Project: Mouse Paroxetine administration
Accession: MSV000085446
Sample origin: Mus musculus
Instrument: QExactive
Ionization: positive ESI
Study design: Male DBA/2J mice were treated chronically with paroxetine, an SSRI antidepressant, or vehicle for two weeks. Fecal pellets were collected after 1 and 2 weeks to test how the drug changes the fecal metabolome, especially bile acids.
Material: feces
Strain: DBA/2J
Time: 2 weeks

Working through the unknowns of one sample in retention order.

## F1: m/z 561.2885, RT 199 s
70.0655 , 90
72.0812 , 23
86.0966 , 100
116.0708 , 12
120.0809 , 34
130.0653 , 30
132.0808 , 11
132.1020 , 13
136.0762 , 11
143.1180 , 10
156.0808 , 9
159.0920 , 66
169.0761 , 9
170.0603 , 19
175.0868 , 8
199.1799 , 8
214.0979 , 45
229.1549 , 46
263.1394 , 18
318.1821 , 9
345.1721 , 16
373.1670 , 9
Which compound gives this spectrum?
Small ions: 159.0920 C10H11N2+, 156.0808 C11H10N+, 136.0762 C8H10NO+, 132.0808 C9H10N+, 130.0653 C9H8N+, 116.0708 C5H10NO2+, 86.0966 C5H12N+, 72.0812 C4H10N+, 70.0655 C4H8N+. Commonly read as 159.0920 (tryptophan immonium), 130.0653 (indole methylene), 86.0966 (leucine or isoleucine immonium), though other structures fit. Formula: undetermined. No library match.

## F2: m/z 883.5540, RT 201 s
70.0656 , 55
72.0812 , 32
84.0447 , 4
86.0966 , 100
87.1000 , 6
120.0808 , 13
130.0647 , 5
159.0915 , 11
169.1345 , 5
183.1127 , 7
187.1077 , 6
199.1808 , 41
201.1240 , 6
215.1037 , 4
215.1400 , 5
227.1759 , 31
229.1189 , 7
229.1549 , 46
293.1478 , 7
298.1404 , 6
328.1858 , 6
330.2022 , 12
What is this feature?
Small ions: 159.0915 C10H11N2+, 86.0966 C5H12N+, 72.0812 C4H10N+, 70.0656 C4H8N+. Commonly read as 86.0966 (leucine or isoleucine immonium), 70.0656 (proline immonium), though other structures fit. Formula: undetermined. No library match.

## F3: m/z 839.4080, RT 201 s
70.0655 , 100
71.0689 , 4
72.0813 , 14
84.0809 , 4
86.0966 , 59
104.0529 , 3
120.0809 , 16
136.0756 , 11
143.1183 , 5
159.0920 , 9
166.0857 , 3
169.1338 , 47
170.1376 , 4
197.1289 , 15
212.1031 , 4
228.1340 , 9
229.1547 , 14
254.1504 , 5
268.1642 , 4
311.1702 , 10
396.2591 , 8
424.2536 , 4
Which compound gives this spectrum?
Small ions: 159.0920 C10H11N2+, 86.0966 C5H12N+, 72.0813 C4H10N+, 70.0655 C4H8N+. Commonly read as 86.0966 (leucine or isoleucine immonium), 70.0655 (proline immonium), though other structures fit. Formula: undetermined. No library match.

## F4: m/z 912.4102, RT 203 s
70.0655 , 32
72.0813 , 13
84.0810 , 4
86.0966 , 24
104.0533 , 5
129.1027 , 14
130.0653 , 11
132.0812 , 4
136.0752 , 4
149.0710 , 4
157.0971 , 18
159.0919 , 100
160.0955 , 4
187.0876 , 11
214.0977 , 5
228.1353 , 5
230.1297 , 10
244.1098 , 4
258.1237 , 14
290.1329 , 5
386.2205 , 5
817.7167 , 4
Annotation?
Small ions: 159.0919 C10H11N2+, 130.0653 C9H8N+, 86.0966 C5H12N+, 72.0813 C4H10N+, 70.0655 C4H8N+. Commonly read as 159.0919 (tryptophan immonium), 86.0966 (leucine or isoleucine immonium), 70.0655 (proline immonium), though other structures fit. Formula: undetermined. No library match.

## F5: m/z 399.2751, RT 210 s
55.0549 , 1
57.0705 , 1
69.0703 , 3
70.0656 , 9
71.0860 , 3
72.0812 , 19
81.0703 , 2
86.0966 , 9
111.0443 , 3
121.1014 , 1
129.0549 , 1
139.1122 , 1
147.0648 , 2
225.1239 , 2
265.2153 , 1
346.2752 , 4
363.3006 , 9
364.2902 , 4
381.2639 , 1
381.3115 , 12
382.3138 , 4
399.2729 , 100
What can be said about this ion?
Small ions: 121.1014 C9H13+, 86.0966 C5H12N+, 81.0703 C6H9+, 72.0812 C4H10N+, 71.0860 C5H11+, 70.0656 C4H8N+, 69.0703 C5H9+, 57.0705 C4H9+, 55.0549 C4H7+. Commonly read as 86.0966 (leucine or isoleucine immonium), 70.0656 (proline immonium), though other structures fit. Formula: undetermined. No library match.

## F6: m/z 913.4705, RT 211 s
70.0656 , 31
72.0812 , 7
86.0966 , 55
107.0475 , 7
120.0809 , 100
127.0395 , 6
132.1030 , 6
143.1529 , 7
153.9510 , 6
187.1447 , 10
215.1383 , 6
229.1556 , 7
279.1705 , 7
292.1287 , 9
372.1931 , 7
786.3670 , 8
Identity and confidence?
Small ions: 132.1030 C6H14NO2+, 127.0395 C6H7O3+, 86.0966 C5H12N+, 72.0812 C4H10N+, 70.0656 C4H8N+. Commonly read as 86.0966 (leucine or isoleucine immonium), 70.0656 (proline immonium), though other structures fit. Formula: undetermined. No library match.

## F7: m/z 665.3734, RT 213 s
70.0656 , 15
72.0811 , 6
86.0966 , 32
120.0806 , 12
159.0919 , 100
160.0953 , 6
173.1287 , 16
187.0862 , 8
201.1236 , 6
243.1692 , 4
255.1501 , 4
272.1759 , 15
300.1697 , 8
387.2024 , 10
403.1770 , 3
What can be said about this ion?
Small ions: 159.0919 C10H11N2+, 86.0966 C5H12N+, 72.0811 C4H10N+, 70.0656 C4H8N+. Commonly read as 159.0919 (tryptophan immonium), 86.0966 (leucine or isoleucine immonium), 70.0656 (proline immonium), though other structures fit. Formula: undetermined. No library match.

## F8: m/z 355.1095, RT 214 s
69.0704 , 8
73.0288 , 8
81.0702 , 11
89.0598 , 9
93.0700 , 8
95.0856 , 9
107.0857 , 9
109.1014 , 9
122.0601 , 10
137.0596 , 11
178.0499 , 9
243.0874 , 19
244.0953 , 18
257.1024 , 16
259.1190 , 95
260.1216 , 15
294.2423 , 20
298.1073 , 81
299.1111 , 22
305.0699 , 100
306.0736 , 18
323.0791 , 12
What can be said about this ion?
Small ions: 109.1014 C8H13+, 107.0857 C8H11+, 95.0856 C7H11+, 93.0700 C7H9+, 89.0598 C4H9O2+, 81.0702 C6H9+, 73.0288 C3H5O2+, 69.0704 C5H9+. Formula: undetermined. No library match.

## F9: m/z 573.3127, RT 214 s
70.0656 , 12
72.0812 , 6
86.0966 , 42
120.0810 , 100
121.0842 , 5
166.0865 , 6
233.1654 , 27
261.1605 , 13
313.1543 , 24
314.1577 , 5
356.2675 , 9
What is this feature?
Small ions: 86.0966 C5H12N+, 72.0812 C4H10N+, 70.0656 C4H8N+. Commonly read as 86.0966 (leucine or isoleucine immonium), though other structures fit. Formula: undetermined. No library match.

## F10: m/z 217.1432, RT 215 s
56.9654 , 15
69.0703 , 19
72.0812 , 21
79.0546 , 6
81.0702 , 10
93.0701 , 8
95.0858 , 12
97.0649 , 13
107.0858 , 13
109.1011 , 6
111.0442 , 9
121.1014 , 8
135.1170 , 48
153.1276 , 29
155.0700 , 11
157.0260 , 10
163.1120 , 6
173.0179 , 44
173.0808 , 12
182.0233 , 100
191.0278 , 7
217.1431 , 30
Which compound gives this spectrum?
Composition C11H21O4+; not identified further.

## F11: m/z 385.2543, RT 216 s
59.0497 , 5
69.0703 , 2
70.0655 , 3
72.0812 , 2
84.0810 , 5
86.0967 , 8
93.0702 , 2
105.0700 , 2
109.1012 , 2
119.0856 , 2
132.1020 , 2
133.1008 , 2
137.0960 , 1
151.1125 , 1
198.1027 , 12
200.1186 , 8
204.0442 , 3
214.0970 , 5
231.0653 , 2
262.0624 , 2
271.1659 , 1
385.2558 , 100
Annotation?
Small ions: 151.1125 C10H15O+, 133.1008 C10H13+, 119.0856 C9H11+, 109.1012 C8H13+, 105.0700 C8H9+, 93.0702 C7H9+, 86.0967 C5H12N+, 84.0810 C5H10N+, 72.0812 C4H10N+, 70.0655 C4H8N+, 69.0703 C5H9+, 59.0497 C3H7O+. Commonly read as 86.0967 (leucine or isoleucine immonium), 84.0810 (lysine or pipecolate immonium), 70.0655 (proline immonium), though other structures fit. Formula: undetermined. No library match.

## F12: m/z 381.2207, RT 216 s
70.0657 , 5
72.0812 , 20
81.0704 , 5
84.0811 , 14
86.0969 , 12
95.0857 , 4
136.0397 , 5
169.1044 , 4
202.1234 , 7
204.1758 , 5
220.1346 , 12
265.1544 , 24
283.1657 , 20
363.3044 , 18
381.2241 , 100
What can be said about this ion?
Small ions: 95.0857 C7H11+, 86.0969 C5H12N+, 84.0811 C5H10N+, 81.0704 C6H9+, 72.0812 C4H10N+, 70.0657 C4H8N+. Commonly read as 86.0969 (leucine or isoleucine immonium), 84.0811 (lysine or pipecolate immonium), 70.0657 (proline immonium), though other structures fit. Formula: undetermined. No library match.

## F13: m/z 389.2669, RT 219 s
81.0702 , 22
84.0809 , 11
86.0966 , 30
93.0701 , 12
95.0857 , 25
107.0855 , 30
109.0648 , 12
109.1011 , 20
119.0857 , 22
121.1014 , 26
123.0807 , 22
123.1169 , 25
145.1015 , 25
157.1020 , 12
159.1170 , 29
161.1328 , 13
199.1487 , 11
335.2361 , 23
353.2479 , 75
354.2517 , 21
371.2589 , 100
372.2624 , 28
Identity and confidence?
Neutral losses: 2 H2O to 353.2479, 3 H2O to 335.2361. Small ions: 161.1328 C12H17+, 159.1170 C12H15+, 157.1020 C12H13+, 145.1015 C11H13+, 123.1169 C9H15+, 121.1014 C9H13+, 119.0857 C9H11+, 109.1011 C8H13+, 107.0855 C8H11+, 95.0857 C7H11+, 93.0701 C7H9+, 86.0966 C5H12N+, 84.0809 C5H10N+, 81.0702 C6H9+. Commonly read as 86.0966 (leucine or isoleucine immonium), though other structures fit. Formula: undetermined. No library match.

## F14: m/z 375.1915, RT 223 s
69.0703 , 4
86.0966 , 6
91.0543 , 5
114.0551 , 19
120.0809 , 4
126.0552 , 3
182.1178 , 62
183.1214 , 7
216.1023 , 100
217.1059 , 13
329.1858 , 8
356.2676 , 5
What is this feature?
C20H27N2O5+; most likely C20H26N2O5 as [M+H]+. No structure assigned. Confidence 0.78.
Annotated peaks: 86.0966 C5H12N+; 91.0543 C7H7+; 114.0551 C5H8NO2+; 182.1178 C10H16NO2+; 216.1023 C13H14NO2+; 329.1858 C19H25N2O3+ loss of CH2O2

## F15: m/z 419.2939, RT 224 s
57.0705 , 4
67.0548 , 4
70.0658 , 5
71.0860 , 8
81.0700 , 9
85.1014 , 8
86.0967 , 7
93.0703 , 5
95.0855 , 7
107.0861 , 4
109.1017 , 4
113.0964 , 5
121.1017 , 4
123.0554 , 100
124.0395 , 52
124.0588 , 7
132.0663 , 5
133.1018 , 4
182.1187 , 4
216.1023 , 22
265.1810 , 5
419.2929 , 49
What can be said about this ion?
Small ions: 95.0855 C7H11+, 93.0703 C7H9+, 86.0967 C5H12N+, 85.1014 C6H13+, 81.0700 C6H9+, 71.0860 C5H11+. Candidate ion formulas, none certain: C21H43N2O4S+ (92% of fragment height). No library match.

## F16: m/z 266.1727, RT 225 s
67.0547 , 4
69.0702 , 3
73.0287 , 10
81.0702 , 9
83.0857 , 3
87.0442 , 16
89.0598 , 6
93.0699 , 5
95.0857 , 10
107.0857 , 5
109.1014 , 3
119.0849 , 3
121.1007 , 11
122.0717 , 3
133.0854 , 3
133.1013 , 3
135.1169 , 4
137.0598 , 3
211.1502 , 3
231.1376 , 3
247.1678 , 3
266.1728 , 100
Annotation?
C13H25NNaO3+; most likely C13H25NO3 as [M+Na]+. No structure assigned. Another ion of the same compound would help confirm this. Confidence 0.75.
Annotated peaks: 67.0547 C5H7+; 69.0702 C5H9+; 73.0287 C3H5O2+; 81.0702 C6H9+; 83.0857 C6H11+; 87.0442 C4H7O2+; 93.0699 C7H9+; 95.0857 C7H11+; 107.0857 C8H11+; 109.1014 C8H13+; 119.0849 C9H11+; 121.1007 C9H13+; 122.0717 C8H10O+•; 133.1013 C10H13+; 135.1169 C10H15+; 137.0598 C8H9O2+; 266.1728 C13H25NNaO3+ precursor

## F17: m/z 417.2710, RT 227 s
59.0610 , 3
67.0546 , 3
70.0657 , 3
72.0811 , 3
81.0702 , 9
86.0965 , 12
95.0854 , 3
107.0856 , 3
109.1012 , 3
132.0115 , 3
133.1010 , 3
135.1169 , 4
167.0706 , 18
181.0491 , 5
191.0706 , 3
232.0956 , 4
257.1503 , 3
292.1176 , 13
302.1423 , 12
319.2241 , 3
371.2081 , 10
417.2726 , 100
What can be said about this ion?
Ion formula probably C22H38N2NaO4+. Another ion of the same compound would help confirm this. Confidence 0.86.
Annotated peaks: 59.0610 C2H7N2+; 67.0546 C5H7+; 70.0657 C4H8N+; 72.0811 C4H10N+; 81.0702 C6H9+; 86.0965 C5H12N+; 95.0854 C7H11+; 107.0856 C8H11+; 109.1012 C8H13+; 133.1010 C10H13+; 135.1169 C10H15+; 167.0706 C9H11O3+; 181.0491 C9H9O4+; 191.0706 C11H11O3+; 232.0956 C11H15NNaO3+; 319.2241 C18H32NaO3+ loss of C4H6N2O; 417.2726 C22H38N2NaO4+ precursor

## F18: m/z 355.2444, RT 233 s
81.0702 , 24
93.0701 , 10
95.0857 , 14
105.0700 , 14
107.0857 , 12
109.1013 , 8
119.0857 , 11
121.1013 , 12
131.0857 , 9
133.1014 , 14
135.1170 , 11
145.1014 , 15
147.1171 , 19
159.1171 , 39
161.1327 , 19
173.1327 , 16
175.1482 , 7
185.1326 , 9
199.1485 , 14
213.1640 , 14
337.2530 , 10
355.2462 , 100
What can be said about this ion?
Small ions: 173.1327 C13H17+, 161.1327 C12H17+, 159.1171 C12H15+, 147.1171 C11H15+, 145.1014 C11H13+, 135.1170 C10H15+, 133.1014 C10H13+, 131.0857 C10H11+, 121.1013 C9H13+, 119.0857 C9H11+, 109.1013 C8H13+, 107.0857 C8H11+, 105.0700 C8H9+, 95.0857 C7H11+, 93.0701 C7H9+, 81.0702 C6H9+. Formula: undetermined. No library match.

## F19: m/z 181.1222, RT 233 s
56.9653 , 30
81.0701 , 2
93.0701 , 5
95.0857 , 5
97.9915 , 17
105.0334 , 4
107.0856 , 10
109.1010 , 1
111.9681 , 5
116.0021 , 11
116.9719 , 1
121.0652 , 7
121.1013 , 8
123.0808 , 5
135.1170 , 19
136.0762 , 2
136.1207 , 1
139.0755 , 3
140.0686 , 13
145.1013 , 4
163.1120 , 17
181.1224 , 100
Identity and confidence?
Composition C11H17O2+; not identified further. Confidence 1.00.
Annotated peaks: 81.0701 C6H9+; 93.0701 C7H9+ loss of C4H8O2; 95.0857 C7H11+ loss of C4H6O2; 107.0856 C8H11+ loss of C3H6O2; 109.1010 C8H13+ loss of C3H4O2; 121.0652 C8H9O+ loss of C3H8O; 121.1013 C9H13+ loss of C2H4O2; 123.0808 C8H11O+ loss of C3H6O; 135.1170 C10H15+ loss of CH2O2; 139.0755 C8H11O2+ loss of C3H6; 145.1013 C11H13+ loss of 2 H2O; 163.1120 C11H15O+ loss of H2O; 181.1224 C11H17O2+ precursor

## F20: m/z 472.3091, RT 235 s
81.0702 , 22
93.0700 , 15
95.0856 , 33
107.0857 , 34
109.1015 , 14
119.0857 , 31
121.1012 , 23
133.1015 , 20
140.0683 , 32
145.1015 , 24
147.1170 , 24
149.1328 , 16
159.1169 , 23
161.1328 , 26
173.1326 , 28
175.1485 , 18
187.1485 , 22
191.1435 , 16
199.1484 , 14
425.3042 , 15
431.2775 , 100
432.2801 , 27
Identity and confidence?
Small ions: 173.1326 C13H17+, 161.1328 C12H17+, 159.1169 C12H15+, 149.1328 C11H17+, 147.1170 C11H15+, 145.1015 C11H13+, 133.1015 C10H13+, 121.1012 C9H13+, 119.0857 C9H11+, 109.1015 C8H13+, 107.0857 C8H11+, 95.0856 C7H11+, 93.0700 C7H9+, 81.0702 C6H9+. Candidate ion formulas, none certain: C28H42NO5+ (89% of fragment height). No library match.

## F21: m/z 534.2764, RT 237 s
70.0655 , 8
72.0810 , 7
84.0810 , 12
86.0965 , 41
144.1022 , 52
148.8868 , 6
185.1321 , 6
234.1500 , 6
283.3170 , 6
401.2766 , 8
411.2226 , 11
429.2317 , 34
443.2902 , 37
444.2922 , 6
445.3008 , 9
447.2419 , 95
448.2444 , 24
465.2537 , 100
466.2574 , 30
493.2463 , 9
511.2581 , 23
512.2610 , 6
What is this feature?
Small ions: 86.0965 C5H12N+, 84.0810 C5H10N+, 72.0810 C4H10N+, 70.0655 C4H8N+. Commonly read as 86.0965 (leucine or isoleucine immonium), though other structures fit. Formula: undetermined. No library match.

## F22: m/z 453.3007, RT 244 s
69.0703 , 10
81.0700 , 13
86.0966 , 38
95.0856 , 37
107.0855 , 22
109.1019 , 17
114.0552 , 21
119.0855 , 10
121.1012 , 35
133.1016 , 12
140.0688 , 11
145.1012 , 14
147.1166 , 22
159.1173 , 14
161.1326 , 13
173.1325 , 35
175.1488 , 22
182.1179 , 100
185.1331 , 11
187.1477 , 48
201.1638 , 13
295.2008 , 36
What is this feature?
Small ions: 173.1325 C13H17+, 161.1326 C12H17+, 159.1173 C12H15+, 147.1166 C11H15+, 145.1012 C11H13+, 133.1016 C10H13+, 121.1012 C9H13+, 119.0855 C9H11+, 114.0552 C5H8NO2+, 109.1019 C8H13+, 107.0855 C8H11+, 95.0856 C7H11+, 86.0966 C5H12N+, 81.0700 C6H9+, 69.0703 C5H9+. Commonly read as 86.0966 (leucine or isoleucine immonium), though other structures fit. Formula: undetermined. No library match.
